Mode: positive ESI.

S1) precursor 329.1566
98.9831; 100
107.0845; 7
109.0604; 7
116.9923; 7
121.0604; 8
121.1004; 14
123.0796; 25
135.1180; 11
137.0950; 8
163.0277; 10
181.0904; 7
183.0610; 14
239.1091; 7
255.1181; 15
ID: By mass alone: 107.0845 C8H11+. Ranked ion formulas (unconfirmed): C14H26NaO7+ (score 0.11, explains 71%). tR 5.9 min.

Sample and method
Source given for the study: Homo sapiens
Mass spectrometer: maXis
Study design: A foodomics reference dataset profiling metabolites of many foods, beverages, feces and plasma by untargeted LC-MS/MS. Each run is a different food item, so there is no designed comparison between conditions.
Extract: ethanol
Method: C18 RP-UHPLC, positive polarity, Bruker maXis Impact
Dataset: CIAO C18-LC-MS/MS Positive Polarity
Tags: fecal, plasma, food
